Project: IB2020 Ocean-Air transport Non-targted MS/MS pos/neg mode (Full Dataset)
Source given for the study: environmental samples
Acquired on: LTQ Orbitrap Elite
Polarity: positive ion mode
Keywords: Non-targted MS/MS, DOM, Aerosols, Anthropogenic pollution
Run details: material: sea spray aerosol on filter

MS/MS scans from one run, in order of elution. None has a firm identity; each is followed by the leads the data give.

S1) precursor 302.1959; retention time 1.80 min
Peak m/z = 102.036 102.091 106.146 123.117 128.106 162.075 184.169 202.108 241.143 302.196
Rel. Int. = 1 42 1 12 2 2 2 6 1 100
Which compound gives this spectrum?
[M+H]+ of C15H27NO5; a weak lead is CC1(C)CC(OC(=O)CCC(=O)O)CC(C)(C)N1CCO or something close to it.
Possible structures for C15H27NO5 [M+H]+ (probability): CC1(C)CC(O)CC(C)(C)N1CCOC(=O)CCC(=O)O 30%; CC1(C)CC(OC(=O)CCC(=O)O)CC(C)(C)N1CCO 30%; something else 40%

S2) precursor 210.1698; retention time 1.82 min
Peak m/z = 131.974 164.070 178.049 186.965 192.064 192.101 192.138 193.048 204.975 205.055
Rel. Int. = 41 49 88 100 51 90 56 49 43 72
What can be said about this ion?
Tentative composition C9H24NO4+. This ion alone may not settle the call.

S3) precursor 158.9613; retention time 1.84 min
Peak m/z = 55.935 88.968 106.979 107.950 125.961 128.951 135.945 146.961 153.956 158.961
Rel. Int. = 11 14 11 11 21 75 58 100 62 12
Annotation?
Likely inorganic or metal-containing ion.
